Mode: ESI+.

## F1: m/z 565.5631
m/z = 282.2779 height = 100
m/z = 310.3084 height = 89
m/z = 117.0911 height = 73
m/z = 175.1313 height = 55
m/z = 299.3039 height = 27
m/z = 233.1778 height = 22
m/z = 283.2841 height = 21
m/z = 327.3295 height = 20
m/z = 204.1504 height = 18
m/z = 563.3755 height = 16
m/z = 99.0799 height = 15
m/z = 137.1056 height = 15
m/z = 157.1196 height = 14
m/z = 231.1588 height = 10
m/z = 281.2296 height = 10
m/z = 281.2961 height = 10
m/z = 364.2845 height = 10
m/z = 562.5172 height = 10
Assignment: Low-mass fragments fit 117.0911 C6H13O2+. Tentative formulas, best first: C36H73N2O2+, score 0.08. RT = 9.0 min

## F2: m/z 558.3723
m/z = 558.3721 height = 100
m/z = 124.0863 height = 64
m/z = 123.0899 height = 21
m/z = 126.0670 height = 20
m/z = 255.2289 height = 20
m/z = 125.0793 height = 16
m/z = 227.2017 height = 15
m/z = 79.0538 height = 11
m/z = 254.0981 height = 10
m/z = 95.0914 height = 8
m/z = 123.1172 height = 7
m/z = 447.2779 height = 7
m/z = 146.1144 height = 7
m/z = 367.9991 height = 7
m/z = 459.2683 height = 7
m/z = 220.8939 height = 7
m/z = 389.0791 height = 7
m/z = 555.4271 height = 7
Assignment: Low-mass fragments fit 124.0863 C6H10N3+, 123.1172 C9H15+, 79.0538 C6H7+. RT = 9.1 min

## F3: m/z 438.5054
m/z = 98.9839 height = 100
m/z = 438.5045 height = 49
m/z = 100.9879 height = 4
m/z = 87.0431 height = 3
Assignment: Reads as inorganic or metal-containing ion. (p = 0.80). RT = 9.3 min

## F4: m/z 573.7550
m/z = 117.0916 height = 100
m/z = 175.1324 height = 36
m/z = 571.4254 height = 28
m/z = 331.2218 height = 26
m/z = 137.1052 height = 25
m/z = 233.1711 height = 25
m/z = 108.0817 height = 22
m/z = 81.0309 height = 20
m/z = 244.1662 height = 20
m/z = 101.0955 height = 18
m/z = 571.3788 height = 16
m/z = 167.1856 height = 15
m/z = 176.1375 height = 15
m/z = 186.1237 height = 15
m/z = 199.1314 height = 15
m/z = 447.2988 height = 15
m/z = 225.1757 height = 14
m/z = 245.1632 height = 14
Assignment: Low-mass fragments fit 117.0916 C6H13O2+. RT = 9.0 min

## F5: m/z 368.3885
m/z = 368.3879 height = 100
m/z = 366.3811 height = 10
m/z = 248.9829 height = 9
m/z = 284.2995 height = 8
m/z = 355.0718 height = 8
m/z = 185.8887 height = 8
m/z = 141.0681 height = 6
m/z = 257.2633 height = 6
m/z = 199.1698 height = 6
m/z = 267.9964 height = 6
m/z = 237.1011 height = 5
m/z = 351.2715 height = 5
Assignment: Best ion formula, uncertain: C24H50NO+. A better scan would help confirm this. RT = 8.9 min

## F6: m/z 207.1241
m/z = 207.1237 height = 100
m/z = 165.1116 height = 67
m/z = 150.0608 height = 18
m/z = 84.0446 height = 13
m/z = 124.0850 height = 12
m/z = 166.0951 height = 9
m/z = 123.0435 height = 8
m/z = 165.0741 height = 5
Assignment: Composition C10H15N4O+; not identified further. A better scan would help confirm this. RT = 9.1 min

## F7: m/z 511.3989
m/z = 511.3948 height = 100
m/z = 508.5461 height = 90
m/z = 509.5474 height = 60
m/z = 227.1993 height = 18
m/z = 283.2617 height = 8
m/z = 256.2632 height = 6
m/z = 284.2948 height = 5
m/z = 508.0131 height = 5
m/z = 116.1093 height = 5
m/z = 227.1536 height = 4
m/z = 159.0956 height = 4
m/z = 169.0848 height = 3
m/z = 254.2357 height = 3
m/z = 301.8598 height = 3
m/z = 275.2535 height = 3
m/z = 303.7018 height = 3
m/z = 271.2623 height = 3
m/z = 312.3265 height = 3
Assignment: Best ion formula, uncertain: C28H56NaO6+. A better scan would help confirm this. Much of the strong signal is not assigned to this ion. RT = 8.7 min

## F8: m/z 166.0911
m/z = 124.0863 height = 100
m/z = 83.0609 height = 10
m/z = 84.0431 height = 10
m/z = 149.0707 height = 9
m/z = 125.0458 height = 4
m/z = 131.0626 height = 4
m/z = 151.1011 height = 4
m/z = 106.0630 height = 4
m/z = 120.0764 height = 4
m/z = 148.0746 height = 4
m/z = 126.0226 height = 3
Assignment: No annotation. RT = 9.1 min

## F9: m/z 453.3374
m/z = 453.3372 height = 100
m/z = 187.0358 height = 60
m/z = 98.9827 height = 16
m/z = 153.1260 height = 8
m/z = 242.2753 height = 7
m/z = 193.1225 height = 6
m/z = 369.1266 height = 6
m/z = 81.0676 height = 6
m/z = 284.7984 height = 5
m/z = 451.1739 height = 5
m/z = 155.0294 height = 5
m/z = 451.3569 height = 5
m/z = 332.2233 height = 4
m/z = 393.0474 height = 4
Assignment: Composition C30H45O3+; not identified further. A better scan would help confirm this. RT = 9.2 min

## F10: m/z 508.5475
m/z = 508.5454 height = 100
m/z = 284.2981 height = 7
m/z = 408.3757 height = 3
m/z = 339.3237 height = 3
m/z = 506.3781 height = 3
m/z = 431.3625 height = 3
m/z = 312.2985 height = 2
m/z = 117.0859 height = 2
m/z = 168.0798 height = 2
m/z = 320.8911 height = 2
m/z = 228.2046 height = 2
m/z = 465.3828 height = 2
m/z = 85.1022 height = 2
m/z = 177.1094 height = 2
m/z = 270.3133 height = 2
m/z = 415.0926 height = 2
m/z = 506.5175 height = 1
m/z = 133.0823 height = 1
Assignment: Best ion formula, uncertain: C34H70NO+. A better scan would help confirm this. RT = 8.7 min

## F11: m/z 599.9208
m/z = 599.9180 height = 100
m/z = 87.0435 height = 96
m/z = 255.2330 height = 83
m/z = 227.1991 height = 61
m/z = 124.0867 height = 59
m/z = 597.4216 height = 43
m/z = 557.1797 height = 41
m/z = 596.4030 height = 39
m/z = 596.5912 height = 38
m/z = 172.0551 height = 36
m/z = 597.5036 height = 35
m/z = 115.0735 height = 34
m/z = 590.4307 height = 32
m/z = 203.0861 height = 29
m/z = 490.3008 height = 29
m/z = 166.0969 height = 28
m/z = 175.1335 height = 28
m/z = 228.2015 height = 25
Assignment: Low-mass fragments fit 87.0435 C4H7O2+. RT = 9.0 min

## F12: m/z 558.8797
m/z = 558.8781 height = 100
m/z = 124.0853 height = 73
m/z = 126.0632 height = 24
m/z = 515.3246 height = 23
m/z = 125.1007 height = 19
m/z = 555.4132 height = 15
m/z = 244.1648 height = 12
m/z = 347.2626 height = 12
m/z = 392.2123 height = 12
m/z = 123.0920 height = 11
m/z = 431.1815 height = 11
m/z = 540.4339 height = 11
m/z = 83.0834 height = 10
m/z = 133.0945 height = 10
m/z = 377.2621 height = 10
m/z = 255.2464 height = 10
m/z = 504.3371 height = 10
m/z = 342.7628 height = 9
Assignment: Low-mass fragments fit 123.0920 C7H11N2+. RT = 9.1 min

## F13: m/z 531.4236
m/z = 227.2000 height = 100 id = C14H27O2+
m/z = 199.1698 height = 61 id = C12H23O2+
m/z = 255.2316 height = 38 id = C16H31O2+
m/z = 171.1371 height = 23 id = C10H19O2+
m/z = 113.1256 height = 11
m/z = 87.0456 height = 11
m/z = 108.0850 height = 10
m/z = 337.2023 height = 9
m/z = 166.1246 height = 8
m/z = 115.0764 height = 8
m/z = 311.2890 height = 7
m/z = 123.1184 height = 7
m/z = 244.0363 height = 7
m/z = 325.3404 height = 7
m/z = 447.4575 height = 7
m/z = 168.0398 height = 6
m/z = 347.1631 height = 6
m/z = 529.3340 height = 6
Assignment: Composition C30H59O7+; not identified further. A better scan would help confirm this. (p = 0.93). RT = 8.8 min

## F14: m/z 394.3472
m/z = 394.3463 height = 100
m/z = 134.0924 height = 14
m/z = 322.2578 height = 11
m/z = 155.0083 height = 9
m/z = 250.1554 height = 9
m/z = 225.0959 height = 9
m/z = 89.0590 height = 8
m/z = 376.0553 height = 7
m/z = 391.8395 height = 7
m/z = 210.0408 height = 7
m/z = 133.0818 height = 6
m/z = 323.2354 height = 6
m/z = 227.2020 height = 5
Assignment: Best ion formula, uncertain: C28H44N+. RT = 9.1 min

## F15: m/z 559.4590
m/z = 227.1988 height = 100 id = C14H27O2+
m/z = 310.3065 height = 26
m/z = 126.0668 height = 20
m/z = 124.0858 height = 19
m/z = 282.2766 height = 16
m/z = 199.1736 height = 12
m/z = 125.0873 height = 9
m/z = 228.1974 height = 8
m/z = 87.0428 height = 7 id = C4H7O2+
m/z = 195.2493 height = 6
m/z = 123.0903 height = 6
m/z = 125.0655 height = 5
m/z = 283.2402 height = 5 id = C21H31+
m/z = 557.5105 height = 5
m/z = 135.1171 height = 5 id = C10H15+
m/z = 162.9967 height = 4
m/z = 109.0994 height = 4
m/z = 281.2796 height = 4
Assignment: Best ion formula, uncertain: C32H63O7+. A better scan would help confirm this. (p = 0.86). RT = 9.2 min.
Ranked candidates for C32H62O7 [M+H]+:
0.12 CCCCCCCCCCCC(=O)OCCOCCOCCOCCOC(=O)CCCCCCCCCCC
0.88 not listed

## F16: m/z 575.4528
m/z = 227.1996 height = 100 id = C14H27O2+
m/z = 199.1692 height = 87 id = C12H23O2+
m/z = 228.2041 height = 19
m/z = 200.1710 height = 15
m/z = 255.2305 height = 10 id = C16H31O2+
m/z = 573.3850 height = 8
m/z = 123.1169 height = 6 id = C9H15+
m/z = 171.1422 height = 5
m/z = 117.0887 height = 4
m/z = 572.4204 height = 4
m/z = 557.4499 height = 4
m/z = 133.0796 height = 3
Assignment: Best ion formula, uncertain: C32H63O8+. A better scan would help confirm this. (p = 0.82). RT = 8.7 min

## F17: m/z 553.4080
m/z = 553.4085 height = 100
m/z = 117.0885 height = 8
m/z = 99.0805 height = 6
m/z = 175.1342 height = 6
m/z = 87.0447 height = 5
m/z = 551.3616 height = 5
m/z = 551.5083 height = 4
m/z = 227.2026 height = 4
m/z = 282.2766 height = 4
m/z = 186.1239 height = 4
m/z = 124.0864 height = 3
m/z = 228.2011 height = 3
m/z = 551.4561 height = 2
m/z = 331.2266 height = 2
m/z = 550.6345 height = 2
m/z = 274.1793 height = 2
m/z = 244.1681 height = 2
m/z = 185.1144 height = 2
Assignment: Best ion formula, uncertain: C30H58NaO7+. Another ion of the same compound would help confirm this. RT = 8.8 min

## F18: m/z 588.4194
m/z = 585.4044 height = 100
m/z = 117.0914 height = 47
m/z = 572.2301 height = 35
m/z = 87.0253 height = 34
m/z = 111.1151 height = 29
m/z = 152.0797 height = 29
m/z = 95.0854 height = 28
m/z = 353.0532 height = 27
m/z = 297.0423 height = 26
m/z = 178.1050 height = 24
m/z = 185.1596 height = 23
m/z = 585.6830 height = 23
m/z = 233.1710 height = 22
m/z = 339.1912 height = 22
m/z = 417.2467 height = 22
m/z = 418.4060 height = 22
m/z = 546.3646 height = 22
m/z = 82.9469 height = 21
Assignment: Low-mass fragments fit 117.0914 C6H13O2+, 95.0854 C7H11+. RT = 9.0 min

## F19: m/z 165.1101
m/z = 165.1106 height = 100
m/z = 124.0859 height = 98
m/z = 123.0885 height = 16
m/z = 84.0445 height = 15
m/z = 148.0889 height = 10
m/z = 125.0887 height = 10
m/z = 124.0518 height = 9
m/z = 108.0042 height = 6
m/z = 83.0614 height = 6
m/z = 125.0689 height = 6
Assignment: No annotation. RT = 9.4 min

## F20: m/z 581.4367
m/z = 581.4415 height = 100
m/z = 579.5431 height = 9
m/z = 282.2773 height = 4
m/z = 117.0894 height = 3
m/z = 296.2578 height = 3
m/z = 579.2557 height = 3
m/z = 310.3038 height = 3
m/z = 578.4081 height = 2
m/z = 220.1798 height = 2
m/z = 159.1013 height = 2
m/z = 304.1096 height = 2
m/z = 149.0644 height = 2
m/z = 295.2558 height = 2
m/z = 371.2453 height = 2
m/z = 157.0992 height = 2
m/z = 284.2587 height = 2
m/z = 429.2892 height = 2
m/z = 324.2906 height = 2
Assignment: Best ion formula, uncertain: C32H62NaO7+. A better scan would help confirm this. RT = 9.2 min

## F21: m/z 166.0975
m/z = 166.0967 height = 100 id = C8H12N3O+ (precursor)
m/z = 124.0862 height = 35 id = C6H10N3+
m/z = 84.0440 height = 9 id = C4H6NO+
m/z = 107.0570 height = 3
m/z = 125.0839 height = 2
m/z = 125.0569 height = 2
m/z = 83.0598 height = 2 id = C4H7N2+
m/z = 109.0988 height = 2
m/z = 150.0678 height = 1
m/z = 102.0519 height = 1
m/z = 126.0660 height = 1
m/z = 96.0795 height = 1
m/z = 164.1160 height = 1
Assignment: Likely formula C8H11N3O ([M+H]+, ion C8H12N3O+). A better scan would help confirm this. (p = 0.86). RT = 9.1 min.
Ranked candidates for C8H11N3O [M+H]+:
0.06 N-(2,5-dimethylpyrimidin-4-yl)acetamide, CC(=O)Nc1nc(C)ncc1C (in silico)
0.05 N-(2,6-dimethylpyrimidin-4-yl)acetamide, CC(=O)Nc1cc(C)nc(C)n1 (in silico)
0.05 N-(4,6-dimethylpyrimidin-2-yl)acetamide, CC(=O)Nc1nc(C)cc(C)n1
0.84 not listed

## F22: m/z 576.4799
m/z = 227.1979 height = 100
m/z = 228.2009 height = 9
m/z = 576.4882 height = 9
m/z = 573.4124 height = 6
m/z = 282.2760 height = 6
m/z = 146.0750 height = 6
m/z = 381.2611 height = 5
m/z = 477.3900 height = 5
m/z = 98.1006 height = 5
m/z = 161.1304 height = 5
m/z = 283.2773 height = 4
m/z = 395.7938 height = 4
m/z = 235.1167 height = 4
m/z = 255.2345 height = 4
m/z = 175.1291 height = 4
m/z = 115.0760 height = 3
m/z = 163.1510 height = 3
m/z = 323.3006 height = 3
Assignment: Best ion formula, uncertain: C32H66NO7+. A better scan would help confirm this. Much of the strong signal is not assigned to this ion. RT = 9.2 min

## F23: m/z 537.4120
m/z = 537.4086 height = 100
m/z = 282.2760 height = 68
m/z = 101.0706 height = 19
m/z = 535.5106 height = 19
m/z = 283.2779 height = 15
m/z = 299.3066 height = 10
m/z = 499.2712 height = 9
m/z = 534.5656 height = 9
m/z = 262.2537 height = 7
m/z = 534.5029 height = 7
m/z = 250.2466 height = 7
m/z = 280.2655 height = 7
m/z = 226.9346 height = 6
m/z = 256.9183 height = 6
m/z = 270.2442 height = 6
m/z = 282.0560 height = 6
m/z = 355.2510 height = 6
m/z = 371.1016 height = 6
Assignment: Best ion formula, uncertain: C30H58NaO6+. Another ion of the same compound would help confirm this. Much of the strong signal is not assigned to this ion. RT = 9.3 min

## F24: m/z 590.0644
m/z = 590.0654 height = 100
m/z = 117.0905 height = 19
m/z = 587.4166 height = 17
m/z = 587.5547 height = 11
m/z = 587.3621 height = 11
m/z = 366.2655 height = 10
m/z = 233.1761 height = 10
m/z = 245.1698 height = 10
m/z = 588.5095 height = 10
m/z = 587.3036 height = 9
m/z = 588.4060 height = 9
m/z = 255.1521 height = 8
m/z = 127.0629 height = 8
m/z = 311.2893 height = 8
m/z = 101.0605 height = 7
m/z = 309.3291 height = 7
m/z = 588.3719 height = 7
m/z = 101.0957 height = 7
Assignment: Reads as inorganic or metal-containing ion. A better scan would help confirm this. (p = 0.76). RT = 9.0 min

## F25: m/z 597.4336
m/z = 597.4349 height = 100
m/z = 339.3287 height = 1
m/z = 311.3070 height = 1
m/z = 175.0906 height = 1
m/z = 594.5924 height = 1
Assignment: Best ion formula, uncertain: C32H62NaO8+. Another ion of the same compound would help confirm this. RT = 8.7 min

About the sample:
Species: Homo sapiens
Acquired on: maXis
Study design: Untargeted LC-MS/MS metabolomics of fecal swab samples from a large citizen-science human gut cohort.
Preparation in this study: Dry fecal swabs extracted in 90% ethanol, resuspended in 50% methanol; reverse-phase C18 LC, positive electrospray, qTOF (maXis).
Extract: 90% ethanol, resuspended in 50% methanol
Material: feces
Clinical group: unhealthy (not otherwise specified)
Study: AmericanGut3K dataset
